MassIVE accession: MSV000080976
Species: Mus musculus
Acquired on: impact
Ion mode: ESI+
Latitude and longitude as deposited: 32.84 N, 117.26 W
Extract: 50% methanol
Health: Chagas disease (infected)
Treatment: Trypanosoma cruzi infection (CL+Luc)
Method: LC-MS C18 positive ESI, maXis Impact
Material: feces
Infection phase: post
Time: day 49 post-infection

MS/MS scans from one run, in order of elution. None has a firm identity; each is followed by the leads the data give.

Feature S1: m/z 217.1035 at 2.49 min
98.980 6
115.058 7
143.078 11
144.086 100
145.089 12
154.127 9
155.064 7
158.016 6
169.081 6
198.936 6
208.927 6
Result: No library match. Formula candidates: C9H17N2O2S+ 0.12.

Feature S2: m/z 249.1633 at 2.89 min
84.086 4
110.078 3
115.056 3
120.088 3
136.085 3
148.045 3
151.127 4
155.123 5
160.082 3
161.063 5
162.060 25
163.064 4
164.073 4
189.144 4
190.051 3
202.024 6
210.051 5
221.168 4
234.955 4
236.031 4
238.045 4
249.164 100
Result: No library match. Formula: undetermined. Losses from the precursor: CO to 221.168, C2H4O2 to 189.144. Fragments with one fitting formula: 115.056 C9H7+.

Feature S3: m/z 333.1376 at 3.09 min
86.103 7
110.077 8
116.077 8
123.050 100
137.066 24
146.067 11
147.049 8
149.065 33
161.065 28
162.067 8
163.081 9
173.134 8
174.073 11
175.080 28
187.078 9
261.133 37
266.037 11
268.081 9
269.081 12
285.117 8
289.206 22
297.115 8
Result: Probably not a sample metabolite as such: calcium adduct ion, CaC14H28NO3Cl+. (p = 0.52)

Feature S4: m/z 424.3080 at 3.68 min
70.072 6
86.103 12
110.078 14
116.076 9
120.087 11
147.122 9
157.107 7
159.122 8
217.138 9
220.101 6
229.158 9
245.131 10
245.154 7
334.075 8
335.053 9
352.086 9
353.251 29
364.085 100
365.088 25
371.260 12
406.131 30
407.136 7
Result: Ion formula probably C24H42NO5+. Some main peaks are unassigned, so the spectrum may be mixed.

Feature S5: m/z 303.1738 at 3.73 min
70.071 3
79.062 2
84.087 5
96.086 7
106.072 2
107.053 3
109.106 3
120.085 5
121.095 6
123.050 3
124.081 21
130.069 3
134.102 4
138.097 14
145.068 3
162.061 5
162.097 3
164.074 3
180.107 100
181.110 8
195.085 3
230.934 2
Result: Ion formula probably C17H23N2O3+. A better scan would help confirm this. Some main peaks are unassigned, so the spectrum may be mixed.

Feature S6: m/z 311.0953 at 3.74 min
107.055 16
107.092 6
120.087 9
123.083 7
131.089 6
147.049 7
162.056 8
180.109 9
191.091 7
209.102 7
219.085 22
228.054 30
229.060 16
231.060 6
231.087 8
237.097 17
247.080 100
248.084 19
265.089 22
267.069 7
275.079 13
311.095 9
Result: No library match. Formula: undetermined. Losses from the precursor: CH2O2 to 265.089, CH2O2 + H2O to 247.080.

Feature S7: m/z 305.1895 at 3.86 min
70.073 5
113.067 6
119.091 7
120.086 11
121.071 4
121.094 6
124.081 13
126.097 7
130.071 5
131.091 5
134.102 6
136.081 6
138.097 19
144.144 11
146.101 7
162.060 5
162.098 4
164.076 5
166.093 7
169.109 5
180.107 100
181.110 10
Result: Ion formula probably C17H25N2O3+. A better scan would help confirm this. Some main peaks are unassigned, so the spectrum may be mixed.

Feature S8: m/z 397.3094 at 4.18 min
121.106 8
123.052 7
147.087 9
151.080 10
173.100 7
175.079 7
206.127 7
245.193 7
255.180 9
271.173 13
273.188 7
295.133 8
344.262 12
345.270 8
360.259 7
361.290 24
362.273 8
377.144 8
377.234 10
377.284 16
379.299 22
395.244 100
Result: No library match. Formula: undetermined. Losses from the precursor: H2O to 379.299, 2 H2O to 361.290.

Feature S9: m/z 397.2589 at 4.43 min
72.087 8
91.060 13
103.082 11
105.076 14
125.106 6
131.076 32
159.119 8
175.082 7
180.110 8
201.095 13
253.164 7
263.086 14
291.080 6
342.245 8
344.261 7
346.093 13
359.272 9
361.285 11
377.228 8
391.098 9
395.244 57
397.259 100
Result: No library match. Formula: undetermined. Losses from the precursor: HCl to 361.285. Fragments with one fitting formula: 159.119 C12H15+.

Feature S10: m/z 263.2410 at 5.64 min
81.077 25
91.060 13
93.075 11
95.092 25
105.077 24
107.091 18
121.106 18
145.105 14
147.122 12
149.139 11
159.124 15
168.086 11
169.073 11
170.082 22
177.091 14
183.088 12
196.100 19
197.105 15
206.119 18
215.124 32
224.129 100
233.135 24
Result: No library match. Formula: undetermined.

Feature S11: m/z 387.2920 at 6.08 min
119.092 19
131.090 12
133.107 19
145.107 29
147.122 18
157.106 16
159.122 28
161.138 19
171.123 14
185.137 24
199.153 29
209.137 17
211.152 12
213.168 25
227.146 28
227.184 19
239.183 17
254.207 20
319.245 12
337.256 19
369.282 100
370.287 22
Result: The ion is C25H39O3+. A better scan would help confirm this. Some main peaks are unassigned, so the spectrum may be mixed.

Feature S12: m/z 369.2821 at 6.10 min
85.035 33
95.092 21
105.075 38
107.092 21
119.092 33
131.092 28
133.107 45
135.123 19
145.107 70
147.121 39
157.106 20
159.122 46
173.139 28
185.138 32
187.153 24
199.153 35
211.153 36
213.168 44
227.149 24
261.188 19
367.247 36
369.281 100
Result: Ion formula probably C25H37O2+. Some main peaks are unassigned, so the spectrum may be mixed.

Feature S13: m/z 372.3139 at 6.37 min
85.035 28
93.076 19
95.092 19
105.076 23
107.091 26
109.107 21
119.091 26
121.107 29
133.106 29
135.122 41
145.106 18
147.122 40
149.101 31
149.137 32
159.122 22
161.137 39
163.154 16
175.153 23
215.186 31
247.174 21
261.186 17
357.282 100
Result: The ion is C21H42NO4+. A better scan would help confirm this. Some main peaks are unassigned, so the spectrum may be mixed.
